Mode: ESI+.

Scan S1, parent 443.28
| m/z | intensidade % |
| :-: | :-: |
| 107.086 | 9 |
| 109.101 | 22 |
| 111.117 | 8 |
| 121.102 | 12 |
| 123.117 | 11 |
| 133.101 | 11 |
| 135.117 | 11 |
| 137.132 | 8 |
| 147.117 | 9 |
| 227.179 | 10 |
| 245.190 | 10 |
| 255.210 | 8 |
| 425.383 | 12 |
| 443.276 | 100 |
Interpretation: Small ions: 147.117 C11H15+, 137.132 C10H17+, 135.117 C10H15+, 133.101 C10H13+, 123.117 C9H15+, 111.117 C8H15+, 109.101 C8H13+, 107.086 C8H11+. No formula scored well. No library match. Retention 453 s.

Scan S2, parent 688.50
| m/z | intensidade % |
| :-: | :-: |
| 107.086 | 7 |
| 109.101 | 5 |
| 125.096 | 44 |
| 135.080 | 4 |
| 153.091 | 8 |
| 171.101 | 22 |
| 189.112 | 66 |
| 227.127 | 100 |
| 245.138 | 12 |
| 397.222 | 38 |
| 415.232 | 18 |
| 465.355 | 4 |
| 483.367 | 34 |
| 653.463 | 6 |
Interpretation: Small ions: 125.096 C8H13O+, 109.101 C8H13+, 107.086 C8H11+. No formula scored well. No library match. Retention 453 s.

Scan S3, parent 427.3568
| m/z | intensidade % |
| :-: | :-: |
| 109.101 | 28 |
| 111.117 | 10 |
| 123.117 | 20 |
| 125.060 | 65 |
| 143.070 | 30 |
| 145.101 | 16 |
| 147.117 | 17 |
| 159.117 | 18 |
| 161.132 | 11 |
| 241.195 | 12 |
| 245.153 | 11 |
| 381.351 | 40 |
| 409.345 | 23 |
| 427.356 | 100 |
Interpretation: Small ions: 161.132 C12H17+, 159.117 C12H15+, 147.117 C11H15+, 145.101 C11H13+, 143.070 C7H11O3+, 125.060 C7H9O2+, 123.117 C9H15+, 111.117 C8H15+, 109.101 C8H13+. No formula scored well. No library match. Retention 454 s.

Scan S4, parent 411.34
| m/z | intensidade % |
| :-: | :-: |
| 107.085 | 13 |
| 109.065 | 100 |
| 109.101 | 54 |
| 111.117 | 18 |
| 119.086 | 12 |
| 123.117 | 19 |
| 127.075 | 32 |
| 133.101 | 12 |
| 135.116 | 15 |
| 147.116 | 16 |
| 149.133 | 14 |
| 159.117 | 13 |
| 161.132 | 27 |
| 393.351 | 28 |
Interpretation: Small ions: 161.132 C12H17+, 159.117 C12H15+, 149.133 C11H17+, 147.116 C11H15+, 135.116 C10H15+, 133.101 C10H13+, 127.075 C7H11O2+, 123.117 C9H15+, 119.086 C9H11+, 111.117 C8H15+, 109.101 C8H13+, 109.065 C7H9O+, 107.085 C8H11+. No formula scored well. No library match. Retention 454 s.

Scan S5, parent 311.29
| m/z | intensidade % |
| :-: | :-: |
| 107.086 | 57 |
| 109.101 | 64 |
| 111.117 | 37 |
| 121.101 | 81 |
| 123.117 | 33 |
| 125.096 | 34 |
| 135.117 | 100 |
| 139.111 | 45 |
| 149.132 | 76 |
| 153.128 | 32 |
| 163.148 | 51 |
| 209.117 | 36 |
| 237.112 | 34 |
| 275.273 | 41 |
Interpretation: Small ions: 111.117 C8H15+, 109.101 C8H13+, 107.086 C8H11+. No formula scored well. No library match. Retention 454 s.

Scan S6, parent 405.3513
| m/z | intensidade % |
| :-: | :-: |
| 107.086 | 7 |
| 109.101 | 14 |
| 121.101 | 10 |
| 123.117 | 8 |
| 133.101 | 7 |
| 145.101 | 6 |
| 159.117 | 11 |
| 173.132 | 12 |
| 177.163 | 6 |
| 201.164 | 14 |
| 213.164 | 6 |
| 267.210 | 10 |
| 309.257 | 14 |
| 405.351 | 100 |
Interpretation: Small ions: 173.132 C13H17+, 159.117 C12H15+, 145.101 C11H13+, 133.101 C10H13+, 123.117 C9H15+, 109.101 C8H13+, 107.086 C8H11+. No formula scored well. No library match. Retention 455 s.

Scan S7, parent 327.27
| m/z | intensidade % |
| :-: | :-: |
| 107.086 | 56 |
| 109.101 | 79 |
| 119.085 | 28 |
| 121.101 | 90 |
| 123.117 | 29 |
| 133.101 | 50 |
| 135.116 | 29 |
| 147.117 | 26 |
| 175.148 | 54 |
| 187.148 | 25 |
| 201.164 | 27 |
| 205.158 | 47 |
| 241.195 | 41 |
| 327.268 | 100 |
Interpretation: Small ions: 147.117 C11H15+, 133.101 C10H13+, 123.117 C9H15+, 119.085 C9H11+, 109.101 C8H13+, 107.086 C8H11+. No formula scored well. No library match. Retention 455 s.

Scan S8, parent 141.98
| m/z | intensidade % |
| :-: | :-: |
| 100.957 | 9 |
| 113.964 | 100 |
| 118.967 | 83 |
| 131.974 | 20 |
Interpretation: Likely inorganic or metal-containing ion. Retention 456 s.

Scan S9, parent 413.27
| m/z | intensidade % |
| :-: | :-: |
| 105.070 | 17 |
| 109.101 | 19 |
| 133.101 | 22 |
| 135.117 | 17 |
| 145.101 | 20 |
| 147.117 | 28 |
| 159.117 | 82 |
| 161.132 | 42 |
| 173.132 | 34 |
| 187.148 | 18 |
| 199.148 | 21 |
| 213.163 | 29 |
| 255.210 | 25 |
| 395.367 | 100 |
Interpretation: Small ions: 173.132 C13H17+, 161.132 C12H17+, 159.117 C12H15+, 147.117 C11H15+, 145.101 C11H13+, 135.117 C10H15+, 133.101 C10H13+, 109.101 C8H13+, 105.070 C8H9+. No formula scored well. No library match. Retention 458 s.

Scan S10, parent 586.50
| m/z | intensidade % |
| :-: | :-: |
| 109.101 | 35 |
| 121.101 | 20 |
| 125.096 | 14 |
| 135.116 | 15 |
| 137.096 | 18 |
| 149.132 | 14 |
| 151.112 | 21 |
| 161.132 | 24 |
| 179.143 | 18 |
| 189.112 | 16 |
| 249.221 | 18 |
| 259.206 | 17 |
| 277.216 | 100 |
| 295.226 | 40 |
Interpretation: Small ions: 161.132 C12H17+, 151.112 C10H15O+, 149.132 C11H17+, 137.096 C9H13O+, 135.116 C10H15+, 125.096 C8H13O+, 109.101 C8H13+. No formula scored well. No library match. Retention 459 s.

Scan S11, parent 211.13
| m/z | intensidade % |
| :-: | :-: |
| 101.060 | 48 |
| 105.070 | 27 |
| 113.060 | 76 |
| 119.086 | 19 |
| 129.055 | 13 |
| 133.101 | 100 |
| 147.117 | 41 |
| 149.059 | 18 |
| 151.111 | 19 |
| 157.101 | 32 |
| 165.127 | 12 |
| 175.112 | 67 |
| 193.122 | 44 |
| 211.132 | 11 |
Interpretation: Small ions: 101.060 C5H9O2+. No formula scored well. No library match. Retention 460 s.

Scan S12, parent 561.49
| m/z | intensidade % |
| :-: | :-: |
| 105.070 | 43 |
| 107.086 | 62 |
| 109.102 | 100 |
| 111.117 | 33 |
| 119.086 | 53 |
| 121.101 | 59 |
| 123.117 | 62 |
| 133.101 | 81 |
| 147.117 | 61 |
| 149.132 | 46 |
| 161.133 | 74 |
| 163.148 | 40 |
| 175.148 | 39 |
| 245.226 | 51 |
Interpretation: Small ions: 163.148 C12H19+, 161.133 C12H17+, 149.132 C11H17+, 147.117 C11H15+, 133.101 C10H13+, 123.117 C9H15+, 119.086 C9H11+, 111.117 C8H15+, 109.102 C8H13+, 107.086 C8H11+, 105.070 C8H9+. No formula scored well. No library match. Retention 462 s.

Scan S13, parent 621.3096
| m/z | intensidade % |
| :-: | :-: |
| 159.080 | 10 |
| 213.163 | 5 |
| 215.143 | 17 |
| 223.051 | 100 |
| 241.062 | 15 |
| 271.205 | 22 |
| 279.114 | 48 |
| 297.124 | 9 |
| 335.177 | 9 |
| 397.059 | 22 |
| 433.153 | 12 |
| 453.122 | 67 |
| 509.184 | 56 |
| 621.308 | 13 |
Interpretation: No formula scored well. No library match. Retention 462 s.

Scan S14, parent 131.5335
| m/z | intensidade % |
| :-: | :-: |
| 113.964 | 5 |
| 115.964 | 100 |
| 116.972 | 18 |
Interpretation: Likely inorganic or metal-containing ion. Retention 463 s.

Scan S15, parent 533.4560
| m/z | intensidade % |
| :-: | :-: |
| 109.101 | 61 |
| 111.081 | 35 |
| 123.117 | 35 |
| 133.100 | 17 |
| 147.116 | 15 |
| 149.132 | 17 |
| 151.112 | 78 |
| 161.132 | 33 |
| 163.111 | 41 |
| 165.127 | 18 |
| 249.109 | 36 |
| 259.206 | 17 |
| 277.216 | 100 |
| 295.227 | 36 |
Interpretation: Small ions: 165.127 C11H17O+, 161.132 C12H17+, 151.112 C10H15O+, 149.132 C11H17+, 147.116 C11H15+, 123.117 C9H15+, 111.081 C7H11O+, 109.101 C8H13+. No formula scored well. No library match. Retention 464 s.

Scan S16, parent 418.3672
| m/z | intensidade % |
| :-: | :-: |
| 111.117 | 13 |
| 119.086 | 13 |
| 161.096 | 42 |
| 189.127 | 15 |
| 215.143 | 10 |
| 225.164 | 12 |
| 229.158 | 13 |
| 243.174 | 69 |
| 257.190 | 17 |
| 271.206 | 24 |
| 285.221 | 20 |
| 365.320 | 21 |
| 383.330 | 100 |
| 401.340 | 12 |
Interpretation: Small ions: 119.086 C9H11+, 111.117 C8H15+. No formula scored well. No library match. Retention 465 s.

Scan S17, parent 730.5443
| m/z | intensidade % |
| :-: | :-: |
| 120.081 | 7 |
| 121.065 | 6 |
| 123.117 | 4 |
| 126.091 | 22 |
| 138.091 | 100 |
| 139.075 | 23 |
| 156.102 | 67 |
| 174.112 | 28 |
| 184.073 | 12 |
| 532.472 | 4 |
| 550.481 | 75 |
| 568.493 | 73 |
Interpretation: Small ions: 174.112 C8H16NO3+, 156.102 C8H14NO2+, 138.091 C8H12NO+, 126.091 C7H12NO+, 121.065 C8H9O+, 120.081 C8H10N+. No formula scored well. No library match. Retention 466 s.

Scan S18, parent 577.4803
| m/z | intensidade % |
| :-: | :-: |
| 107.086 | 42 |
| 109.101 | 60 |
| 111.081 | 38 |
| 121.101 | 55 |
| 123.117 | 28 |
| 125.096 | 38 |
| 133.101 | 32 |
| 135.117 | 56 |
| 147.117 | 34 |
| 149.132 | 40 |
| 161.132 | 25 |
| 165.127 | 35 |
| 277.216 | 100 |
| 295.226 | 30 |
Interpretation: Small ions: 165.127 C11H17O+, 161.132 C12H17+, 149.132 C11H17+, 147.117 C11H15+, 135.117 C10H15+, 133.101 C10H13+, 125.096 C8H13O+, 123.117 C9H15+, 111.081 C7H11O+, 109.101 C8H13+, 107.086 C8H11+. No formula scored well. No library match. Retention 467 s.

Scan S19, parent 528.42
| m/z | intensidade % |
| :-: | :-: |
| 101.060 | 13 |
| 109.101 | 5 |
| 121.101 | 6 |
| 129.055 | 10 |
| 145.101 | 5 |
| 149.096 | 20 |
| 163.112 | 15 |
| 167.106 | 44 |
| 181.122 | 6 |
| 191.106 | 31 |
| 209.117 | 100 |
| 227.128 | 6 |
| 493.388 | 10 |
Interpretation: Small ions: 163.112 C11H15O+, 149.096 C10H13O+, 129.055 C6H9O3+, 109.101 C8H13+, 101.060 C5H9O2+. No formula scored well. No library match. Retention 468 s.

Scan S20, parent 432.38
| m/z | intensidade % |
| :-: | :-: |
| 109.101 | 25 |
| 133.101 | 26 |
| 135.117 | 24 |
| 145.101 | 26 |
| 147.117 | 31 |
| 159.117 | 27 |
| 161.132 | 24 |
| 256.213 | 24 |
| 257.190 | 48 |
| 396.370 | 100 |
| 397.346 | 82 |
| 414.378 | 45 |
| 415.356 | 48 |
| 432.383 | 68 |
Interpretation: Small ions: 161.132 C12H17+, 159.117 C12H15+, 147.117 C11H15+, 145.101 C11H13+, 135.117 C10H15+, 133.101 C10H13+, 109.101 C8H13+. No formula scored well. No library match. Retention 468 s.

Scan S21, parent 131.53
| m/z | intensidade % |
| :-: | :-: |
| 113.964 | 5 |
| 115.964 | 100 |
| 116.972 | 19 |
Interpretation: Likely inorganic or metal-containing ion. Retention 470 s.

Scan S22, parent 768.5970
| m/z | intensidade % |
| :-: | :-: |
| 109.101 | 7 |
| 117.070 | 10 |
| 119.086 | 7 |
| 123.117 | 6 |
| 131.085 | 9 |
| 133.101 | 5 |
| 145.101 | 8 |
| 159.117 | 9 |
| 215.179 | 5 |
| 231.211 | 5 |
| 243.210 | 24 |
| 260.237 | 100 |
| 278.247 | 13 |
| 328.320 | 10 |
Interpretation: Small ions: 159.117 C12H15+, 145.101 C11H13+, 131.085 C10H11+, 123.117 C9H15+, 119.086 C9H11+, 117.070 C9H9+, 109.101 C8H13+. No formula scored well. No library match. Retention 470 s.

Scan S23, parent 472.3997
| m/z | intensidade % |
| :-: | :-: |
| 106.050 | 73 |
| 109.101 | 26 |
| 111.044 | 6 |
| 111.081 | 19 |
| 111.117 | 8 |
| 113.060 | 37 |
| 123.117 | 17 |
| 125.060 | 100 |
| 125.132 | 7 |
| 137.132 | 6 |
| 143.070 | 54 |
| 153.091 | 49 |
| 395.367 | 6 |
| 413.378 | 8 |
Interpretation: Small ions: 143.070 C7H11O3+, 137.132 C10H17+, 125.132 C9H17+, 125.060 C7H9O2+, 123.117 C9H15+, 113.060 C6H9O2+, 111.117 C8H15+, 111.081 C7H11O+, 111.044 C6H7O2+, 109.101 C8H13+, 106.050 C3H8NO3+. No formula scored well. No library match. Retention 470 s.

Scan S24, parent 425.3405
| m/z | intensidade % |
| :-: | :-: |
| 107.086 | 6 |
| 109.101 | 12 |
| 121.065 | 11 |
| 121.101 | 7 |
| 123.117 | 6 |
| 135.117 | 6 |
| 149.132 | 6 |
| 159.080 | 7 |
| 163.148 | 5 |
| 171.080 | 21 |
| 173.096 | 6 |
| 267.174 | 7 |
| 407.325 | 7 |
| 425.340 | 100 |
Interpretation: Small ions: 163.148 C12H19+, 149.132 C11H17+, 135.117 C10H15+, 123.117 C9H15+, 121.065 C8H9O+, 109.101 C8H13+, 107.086 C8H11+. No formula scored well. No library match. Retention 471 s.

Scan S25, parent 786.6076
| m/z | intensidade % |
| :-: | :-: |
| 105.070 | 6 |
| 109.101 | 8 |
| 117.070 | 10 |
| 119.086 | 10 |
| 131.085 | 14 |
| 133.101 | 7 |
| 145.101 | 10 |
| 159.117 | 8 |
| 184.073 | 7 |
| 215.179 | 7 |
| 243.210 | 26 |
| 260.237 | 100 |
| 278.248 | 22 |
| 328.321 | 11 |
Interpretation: Small ions: 159.117 C12H15+, 145.101 C11H13+, 133.101 C10H13+, 131.085 C10H11+, 119.086 C9H11+, 117.070 C9H9+, 109.101 C8H13+, 105.070 C8H9+. No formula scored well. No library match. Retention 471 s.

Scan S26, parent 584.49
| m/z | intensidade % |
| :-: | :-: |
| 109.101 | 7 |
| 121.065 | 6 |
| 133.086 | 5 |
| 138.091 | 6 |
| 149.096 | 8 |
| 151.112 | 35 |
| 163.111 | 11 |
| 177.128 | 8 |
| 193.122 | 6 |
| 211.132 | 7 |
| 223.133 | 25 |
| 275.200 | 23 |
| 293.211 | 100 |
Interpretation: Small ions: 151.112 C10H15O+, 149.096 C10H13O+, 138.091 C8H12NO+, 133.086 C6H13O3+, 121.065 C8H9O+, 109.101 C8H13+. No formula scored well. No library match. Retention 472 s.

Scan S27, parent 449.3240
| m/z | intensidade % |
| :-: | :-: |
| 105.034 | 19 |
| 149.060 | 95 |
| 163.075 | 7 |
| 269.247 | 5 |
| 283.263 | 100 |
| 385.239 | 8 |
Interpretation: No formula scored well. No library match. Retention 476 s.

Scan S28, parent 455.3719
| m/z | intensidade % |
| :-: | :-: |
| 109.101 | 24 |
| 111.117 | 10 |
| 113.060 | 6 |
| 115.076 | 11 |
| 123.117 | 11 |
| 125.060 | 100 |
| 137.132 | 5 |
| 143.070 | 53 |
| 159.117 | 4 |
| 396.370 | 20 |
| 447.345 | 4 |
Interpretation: Small ions: 143.070 C7H11O3+, 125.060 C7H9O2+, 123.117 C9H15+, 115.076 C6H11O2+, 113.060 C6H9O2+, 111.117 C8H15+, 109.101 C8H13+. No formula scored well. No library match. Retention 477 s.

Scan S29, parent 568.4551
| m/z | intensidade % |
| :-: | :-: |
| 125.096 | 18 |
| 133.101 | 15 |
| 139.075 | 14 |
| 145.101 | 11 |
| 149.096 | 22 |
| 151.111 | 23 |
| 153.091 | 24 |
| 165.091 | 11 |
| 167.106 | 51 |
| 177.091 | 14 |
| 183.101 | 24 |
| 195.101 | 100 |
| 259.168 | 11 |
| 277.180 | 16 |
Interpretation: Small ions: 151.111 C10H15O+, 149.096 C10H13O+, 145.101 C11H13+, 133.101 C10H13+, 125.096 C8H13O+. No formula scored well. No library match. Retention 477 s.

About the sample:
Organisms in the study include: Homo sapiens, Felis catus
Acquired on: qExactive
This injection: extract: 70% methanol swab extract; method: C18 reversed phase, positive mode, QExactive, data-dependent MS/MS
Project: Fermentation Festival Samples GNPS
MassIVE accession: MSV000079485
